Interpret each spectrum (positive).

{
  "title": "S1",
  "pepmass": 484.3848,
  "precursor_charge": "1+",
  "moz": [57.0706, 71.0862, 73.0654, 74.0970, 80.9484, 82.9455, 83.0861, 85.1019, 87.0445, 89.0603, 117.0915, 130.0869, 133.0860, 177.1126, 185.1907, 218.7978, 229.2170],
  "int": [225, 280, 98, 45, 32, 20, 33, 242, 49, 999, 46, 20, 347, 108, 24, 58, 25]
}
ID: Tentatively CCCCCCCCCCOCCOCCOCCOCCOCCOCCOCCO or a related isomer (C24H50O8, [M+NH4]+). Estimated probability 0.66. Eluted at 594 s.
Ranked candidates for C24H50O8 [M+NH4]+: CCCCCCCCCCOCCOCCOCCOCCOCCOCCOCCO, p=0.66; something else, p=0.34
Fragment ions: 57.0706 C4H9+; 71.0862 C5H11+; 73.0654 C4H9O+; 85.1019 C6H13+; 87.0445 C4H7O2+; 89.0603 C4H9O2+; 117.0915 C6H13O2+; 133.0860 C6H13O3+; 177.1126 C8H17O4+

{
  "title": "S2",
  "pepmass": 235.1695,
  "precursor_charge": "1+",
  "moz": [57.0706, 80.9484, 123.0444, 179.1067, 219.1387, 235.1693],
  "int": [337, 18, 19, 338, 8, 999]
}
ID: Likely 3,5-Ditert-butyl-4-hydroxybenzaldehyde, CC(C)(C)c1cc(C=O)cc(C(C)(C)C)c1O (C15H22O2, [M+H]+). Estimated probability 0.88. Eluted at 598 s.
Ranked candidates for C15H22O2 [M+H]+: 3,5-Ditert-butyl-4-hydroxybenzaldehyde, CC(C)(C)c1cc(C=O)cc(C(C)(C)C)c1O, p=0.88; 3,5-Di-tert-butylsalicylaldehyde, CC(C)(C)c1cc(C=O)c(O)c(C(C)(C)C)c1, p=0.06; something else, p=0.06
Fragment ions: 57.0706 C4H9+ (*C(C)(C)C); 123.0444 C7H7O2+; 179.1067 C11H15O2+ (*c1cc(C=O)cc(C(C)(C)C)c1O); 235.1693 C15H23O2+ precursor

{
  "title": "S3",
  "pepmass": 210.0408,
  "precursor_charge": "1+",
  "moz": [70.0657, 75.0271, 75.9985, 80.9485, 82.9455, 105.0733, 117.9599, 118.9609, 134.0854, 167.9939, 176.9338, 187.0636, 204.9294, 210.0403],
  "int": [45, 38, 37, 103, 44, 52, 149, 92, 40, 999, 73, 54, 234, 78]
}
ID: Mass differences fit C3H6 to 167.9939. Tentative formulas, best first: C10H12NS2+, score 0.28. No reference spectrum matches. Eluted at 603 s.

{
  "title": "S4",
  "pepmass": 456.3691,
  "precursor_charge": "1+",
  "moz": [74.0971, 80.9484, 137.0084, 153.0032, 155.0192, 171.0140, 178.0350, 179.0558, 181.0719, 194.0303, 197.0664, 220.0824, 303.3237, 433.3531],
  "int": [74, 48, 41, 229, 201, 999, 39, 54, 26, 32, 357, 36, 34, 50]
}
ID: Tentative composition C26H50NO5+. This scan alone may not settle the call. Much of the strong signal is not assigned to this ion. Eluted at 607 s.

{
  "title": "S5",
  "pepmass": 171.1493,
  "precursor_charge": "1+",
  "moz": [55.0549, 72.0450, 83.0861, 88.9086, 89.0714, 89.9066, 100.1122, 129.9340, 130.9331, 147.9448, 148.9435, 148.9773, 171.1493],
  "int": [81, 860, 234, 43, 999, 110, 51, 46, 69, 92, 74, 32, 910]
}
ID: C9H19N2O+; most likely C9H18N2O as [M+H]+. No structure assigned. Estimated probability 0.89. Eluted at 607 s.
Ranked candidates for C9H18N2O [M+H]+: 3-Cyclohexyl-1,1-dimethylurea, CN(C)C(=O)NC1CCCCC1, p=0.14; something else, p=0.86
Fragment ions: 55.0549 C4H7+; 72.0450 C3H6NO+ (loss of C6H13N); 83.0861 C6H11+ (loss of C3H8N2O); 89.0714 C3H9N2O+ (loss of C6H10); 100.1122 C6H14N+ (loss of C3H5NO); 171.1493 C9H19N2O+ precursor

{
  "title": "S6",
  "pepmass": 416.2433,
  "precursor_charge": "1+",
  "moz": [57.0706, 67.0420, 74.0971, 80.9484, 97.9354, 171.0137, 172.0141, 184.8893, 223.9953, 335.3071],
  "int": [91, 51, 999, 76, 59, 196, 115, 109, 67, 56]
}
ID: Tentative composition C24H34NO5+. This scan alone may not settle the call. Estimated probability 0.71. Eluted at 607 s.
Fragment ions: 57.0706 C4H9+; 74.0971 C4H12N+

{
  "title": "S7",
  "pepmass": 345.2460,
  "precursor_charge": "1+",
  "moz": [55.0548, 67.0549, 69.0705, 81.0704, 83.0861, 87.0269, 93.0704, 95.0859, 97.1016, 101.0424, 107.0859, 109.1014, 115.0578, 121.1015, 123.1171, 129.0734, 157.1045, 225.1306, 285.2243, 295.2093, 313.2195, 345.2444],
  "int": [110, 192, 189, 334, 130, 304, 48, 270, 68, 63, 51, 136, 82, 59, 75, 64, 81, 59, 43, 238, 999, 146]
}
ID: Mass differences fit CH4O to 313.2195. Tentative formulas, best first: C19H37O3S+, score 0.87. Under C19H37O3S+: fragment formulas: 313.2195 C18H33O2S+, 295.2093 C18H31OS+, 157.1045 C9H17S+, 129.0734 C7H13S+, 123.1171 C9H15+, 121.1015 C9H13+, 115.0578 C6H11S+, 109.1014 C8H13+, 107.0859 C8H11+, 101.0424 C5H9S+, 97.1016 C7H13+, 95.0859 C7H11+, 93.0704 C7H9+, 87.0269 C4H7S+, 83.0861 C6H11+, 81.0704 C6H9+, 69.0705 C5H9+, 67.0549 C5H7+, 55.0548 C4H7+. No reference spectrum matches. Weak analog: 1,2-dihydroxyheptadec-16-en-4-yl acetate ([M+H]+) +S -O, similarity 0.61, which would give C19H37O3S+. Eluted at 609 s.

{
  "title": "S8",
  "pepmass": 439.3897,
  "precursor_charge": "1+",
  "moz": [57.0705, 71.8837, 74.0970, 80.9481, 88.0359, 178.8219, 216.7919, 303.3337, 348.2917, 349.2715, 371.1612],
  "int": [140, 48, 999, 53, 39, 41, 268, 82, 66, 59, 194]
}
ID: Tentative composition C26H51N2O3+. This scan alone may not settle the call. Estimated probability 0.79. Eluted at 610 s.
Fragment ions: 57.0705 C4H9+; 74.0970 C4H12N+

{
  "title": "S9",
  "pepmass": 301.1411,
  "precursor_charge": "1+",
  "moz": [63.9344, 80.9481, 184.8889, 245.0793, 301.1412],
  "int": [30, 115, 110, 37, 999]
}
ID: Tentative composition C16H22NaO4+. Eluted at 615 s.

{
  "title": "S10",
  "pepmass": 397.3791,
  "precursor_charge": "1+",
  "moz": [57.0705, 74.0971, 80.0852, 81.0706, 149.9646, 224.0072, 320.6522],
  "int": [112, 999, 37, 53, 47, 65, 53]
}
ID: Tentative composition C24H49N2O2+. This scan alone may not settle the call. Estimated probability 0.80. Eluted at 619 s.
Ranked candidates for C24H48N2O2 [M+H]+: CCCCNC(=O)C(C)CC(O)C(N)CC1CCC(CCCC(C)(C)C)CC1, p=0.18; CCCCNC(=O)C(C)CC(O)C(N)CC1CCCC(CCCC(C)(C)C)C1, p=0.05; something else, p=0.77
Fragment ions: 57.0705 C4H9+; 74.0971 C4H12N+; 81.0706 C6H9+

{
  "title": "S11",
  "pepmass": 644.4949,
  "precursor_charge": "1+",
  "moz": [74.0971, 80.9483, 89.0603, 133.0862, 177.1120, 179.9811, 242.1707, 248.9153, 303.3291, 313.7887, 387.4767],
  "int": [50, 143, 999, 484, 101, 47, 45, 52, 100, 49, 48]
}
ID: Tentatively CCCCCCCCCCCCOCCOCCOCCOCCOCCOCCOCCOCCOCCOCCO or a related isomer (C32H66O11, [M+NH4]+). Estimated probability 0.62. Eluted at 620 s.
Ranked candidates for C32H66O11 [M+NH4]+: CCCCCCCCCCCCOCCOCCOCCOCCOCCOCCOCCOCCOCCOCCO, p=0.62; something else, p=0.38
Fragment ions: 89.0603 C4H9O2+; 133.0862 C6H13O3+; 177.1120 C8H17O4+

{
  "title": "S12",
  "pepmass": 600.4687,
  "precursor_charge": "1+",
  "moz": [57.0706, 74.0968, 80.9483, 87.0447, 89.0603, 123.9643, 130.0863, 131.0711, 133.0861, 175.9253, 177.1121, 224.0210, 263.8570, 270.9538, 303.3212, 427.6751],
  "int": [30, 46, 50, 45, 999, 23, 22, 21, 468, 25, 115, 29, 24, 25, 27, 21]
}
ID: Likely Polidocanol, CCCCCCCCCCCCOCCOCCOCCOCCOCCOCCOCCOCCOCCO or a close isomer (C30H62O10, [M+NH4]+). Estimated probability 0.87. Eluted at 621 s.
Ranked candidates for C30H62O10 [M+NH4]+: Polidocanol, CCCCCCCCCCCCOCCOCCOCCOCCOCCOCCOCCOCCOCCO, p=0.87; something else, p=0.13
Fragment ions: 87.0447 C4H7O2+; 89.0603 C4H9O2+; 133.0861 C6H13O3+; 177.1121 C8H17O4+

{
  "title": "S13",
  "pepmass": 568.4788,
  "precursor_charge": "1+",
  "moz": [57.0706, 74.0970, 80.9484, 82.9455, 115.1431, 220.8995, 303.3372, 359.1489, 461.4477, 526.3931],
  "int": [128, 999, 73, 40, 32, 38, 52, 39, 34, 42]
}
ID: Fragments with one fitting formula: 74.0970 C4H12N+, 57.0706 C4H9+. No confident formula. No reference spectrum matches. Eluted at 623 s.

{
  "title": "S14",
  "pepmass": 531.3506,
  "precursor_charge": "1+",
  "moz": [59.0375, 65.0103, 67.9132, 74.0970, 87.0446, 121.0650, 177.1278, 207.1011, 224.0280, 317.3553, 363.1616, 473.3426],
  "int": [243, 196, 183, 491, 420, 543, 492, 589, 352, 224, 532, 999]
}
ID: Fragments with one fitting formula: 121.0650 C8H9O+, 87.0446 C4H7O2+, 74.0970 C4H12N+. No confident formula. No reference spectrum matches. Eluted at 623 s.

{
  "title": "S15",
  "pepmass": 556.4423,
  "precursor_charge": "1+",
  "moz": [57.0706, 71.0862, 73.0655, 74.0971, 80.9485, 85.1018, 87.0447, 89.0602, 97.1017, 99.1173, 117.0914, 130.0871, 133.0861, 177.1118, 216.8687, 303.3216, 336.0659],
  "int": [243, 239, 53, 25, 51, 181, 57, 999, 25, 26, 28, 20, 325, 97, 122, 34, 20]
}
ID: Likely Octaethylene glycol monododecyl ether, CCCCCCCCCCCCOCCOCCOCCOCCOCCOCCOCCOCCO or a close isomer (C28H58O9, [M+NH4]+). Estimated probability 0.74. Eluted at 627 s.
Ranked candidates for C28H58O9 [M+NH4]+: Octaethylene glycol monododecyl ether, CCCCCCCCCCCCOCCOCCOCCOCCOCCOCCOCCOCCO, p=0.74; something else, p=0.26
Fragment ions: 57.0706 C4H9+; 71.0862 C5H11+; 73.0655 C4H9O+; 85.1018 C6H13+; 87.0447 C4H7O2+; 89.0602 C4H9O2+; 133.0861 C6H13O3+; 177.1118 C8H17O4+

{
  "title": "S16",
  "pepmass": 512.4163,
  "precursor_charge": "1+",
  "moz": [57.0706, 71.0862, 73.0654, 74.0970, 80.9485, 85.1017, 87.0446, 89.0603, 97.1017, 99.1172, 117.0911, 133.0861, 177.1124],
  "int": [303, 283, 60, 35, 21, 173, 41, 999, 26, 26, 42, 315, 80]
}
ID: Tentatively Dodecylheptaglycol, CCCCCCCCCCCCOCCOCCOCCOCCOCCOCCOCCO or a related isomer (C26H54O8, [M+NH4]+). Estimated probability 0.53. Eluted at 628 s.
Ranked candidates for C26H54O8 [M+NH4]+: Dodecylheptaglycol, CCCCCCCCCCCCOCCOCCOCCOCCOCCOCCOCCO, p=0.53; something else, p=0.47
Fragment ions: 57.0706 C4H9+; 71.0862 C5H11+; 73.0654 C4H9O+; 85.1017 C6H13+; 87.0446 C4H7O2+; 89.0603 C4H9O2+; 117.0911 C6H13O2+; 133.0861 C6H13O3+; 177.1124 C8H17O4+

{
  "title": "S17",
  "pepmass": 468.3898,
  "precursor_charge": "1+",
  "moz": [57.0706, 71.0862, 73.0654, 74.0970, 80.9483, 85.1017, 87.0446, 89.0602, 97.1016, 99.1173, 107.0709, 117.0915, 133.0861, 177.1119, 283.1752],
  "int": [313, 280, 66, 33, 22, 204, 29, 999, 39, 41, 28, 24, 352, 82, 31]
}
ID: Tentatively Hexaethylene glycol monododecyl ether, CCCCCCCCCCCCOCCOCCOCCOCCOCCOCCO or a related isomer (C24H50O7, [M+NH4]+). Estimated probability 0.57. Eluted at 629 s.
Ranked candidates for C24H50O7 [M+NH4]+: Hexaethylene glycol monododecyl ether, CCCCCCCCCCCCOCCOCCOCCOCCOCCOCCO, p=0.57; something else, p=0.43
Fragment ions: 57.0706 C4H9+; 71.0862 C5H11+; 73.0654 C4H9O+; 85.1017 C6H13+; 99.1173 C7H15+

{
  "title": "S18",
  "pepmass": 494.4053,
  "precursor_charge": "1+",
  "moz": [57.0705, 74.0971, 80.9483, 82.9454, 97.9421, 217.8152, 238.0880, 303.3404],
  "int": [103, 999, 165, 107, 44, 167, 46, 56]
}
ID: Tentative composition C26H56NO7+. This ion alone may not settle the call. Estimated probability 0.75. Eluted at 630 s.
Fragment ions: 57.0705 C4H9+; 74.0971 C4H12N+

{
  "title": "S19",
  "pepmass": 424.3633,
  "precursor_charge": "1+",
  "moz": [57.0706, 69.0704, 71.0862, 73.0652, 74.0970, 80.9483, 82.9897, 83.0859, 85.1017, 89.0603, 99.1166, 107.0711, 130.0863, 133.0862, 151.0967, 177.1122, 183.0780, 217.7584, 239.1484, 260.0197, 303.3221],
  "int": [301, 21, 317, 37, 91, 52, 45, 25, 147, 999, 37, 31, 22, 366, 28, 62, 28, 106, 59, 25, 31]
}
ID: Tentatively Laureth-5, CCCCCCCCCCCCOCCOCCOCCOCCOCCO or a related isomer (C22H46O6, [M+NH4]+). Estimated probability 0.67. Eluted at 631 s.
Ranked candidates for C22H46O6 [M+NH4]+: Laureth-5, CCCCCCCCCCCCOCCOCCOCCOCCOCCO, p=0.67; CCCCCC(C)CCCCCOCCOCCOCCOCCOCCO, p=0.07; CCCCCCCCC(C)CCOCCOCCOCCOCCOCCO, p=0.06; CCCCCCC(C)CCCCOCCOCCOCCOCCOCCO, p=0.03; something else, p=0.17
Fragment ions: 57.0706 C4H9+; 71.0862 C5H11+; 85.1017 C6H13+

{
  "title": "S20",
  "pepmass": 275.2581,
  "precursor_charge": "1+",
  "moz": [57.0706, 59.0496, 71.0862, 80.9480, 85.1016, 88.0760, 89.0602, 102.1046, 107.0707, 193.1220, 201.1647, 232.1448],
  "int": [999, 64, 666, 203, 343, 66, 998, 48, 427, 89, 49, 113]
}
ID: Tentatively 2-(2-dodecoxyethoxy)ethanol, CCCCCCCCCCCCOCCOCCO or a related isomer (C16H34O3, [M+H]+). Likely class: Organooxygen compounds. Estimated probability 0.62. Eluted at 633 s.
Ranked candidates for C16H34O3 [M+H]+: 2-(2-dodecoxyethoxy)ethanol, CCCCCCCCCCCCOCCOCCO, p=0.62; 3-dodecoxy-2-methoxypropan-1-ol, CCCCCCCCCCCCOCC(CO)OC, p=0.09; something else, p=0.29
Fragment ions: 57.0706 C4H9+; 59.0496 C3H7O+; 71.0862 C5H11+; 85.1016 C6H13+; 107.0707 C4H11O3+

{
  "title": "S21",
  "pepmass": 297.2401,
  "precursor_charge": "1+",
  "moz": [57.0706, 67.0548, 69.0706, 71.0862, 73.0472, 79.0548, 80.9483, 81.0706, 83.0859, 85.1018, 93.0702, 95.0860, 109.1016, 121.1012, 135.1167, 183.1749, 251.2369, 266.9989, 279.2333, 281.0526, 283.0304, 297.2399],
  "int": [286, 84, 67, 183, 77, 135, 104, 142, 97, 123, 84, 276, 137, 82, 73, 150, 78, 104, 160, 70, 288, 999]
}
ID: C16H34NaO3+; most likely C16H34O3 as [M+Na]+. No structure assigned. This ion alone may not settle the call. Estimated probability 0.92. Eluted at 634 s.
Fragment ions: 57.0706 C4H9+; 67.0548 C5H7+; 69.0706 C5H9+; 71.0862 C5H11+; 79.0548 C6H7+; 81.0706 C6H9+; 83.0859 C6H11+; 85.1018 C6H13+; 93.0702 C7H9+; 95.0860 C7H11+; 109.1016 C8H13+; 121.1012 C9H13+; 135.1167 C10H15+; 183.1749 C12H23O+; 297.2399 C16H34NaO3+ precursor

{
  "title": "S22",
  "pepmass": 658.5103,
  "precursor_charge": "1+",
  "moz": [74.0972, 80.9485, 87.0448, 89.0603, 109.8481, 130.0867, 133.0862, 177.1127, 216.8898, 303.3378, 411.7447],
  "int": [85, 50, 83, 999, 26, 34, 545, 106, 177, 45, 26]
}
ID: C33H72NO11+; most likely C33H68O11 as [M+NH4]+. No structure assigned. Likely class: Organooxygen compounds. Estimated probability 0.76. Eluted at 635 s.
Ranked candidates for C33H68O11 [M+NH4]+: C13-Alcohol-10-ethoxylate, CCCCCCCCCCCCCOCCOCCOCCOCCOCCOCCOCCOCCOCCOCCO, p=0.23; CCCCCCCCCCCC(C)OCCOCCOCCOCCOCCOCCOCCOCCOCCOCCO, p=0.20; CC(C)CCCCCCCCCCOCCOCCOCCOCCOCCOCCOCCOCCOCCOCCO, p=0.05; something else, p=0.52
Fragment ions: 87.0448 C4H7O2+; 89.0603 C4H9O2+; 133.0862 C6H13O3+; 177.1127 C8H17O4+

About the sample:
MS platform: Q Exactive HF
Preparation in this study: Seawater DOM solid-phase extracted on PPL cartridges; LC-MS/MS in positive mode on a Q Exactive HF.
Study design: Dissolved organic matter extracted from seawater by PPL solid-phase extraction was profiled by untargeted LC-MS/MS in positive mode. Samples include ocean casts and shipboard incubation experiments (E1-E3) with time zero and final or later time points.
Run type: pooled QC
Method: LC-MS/MS positive mode, Q Exactive HF
Study: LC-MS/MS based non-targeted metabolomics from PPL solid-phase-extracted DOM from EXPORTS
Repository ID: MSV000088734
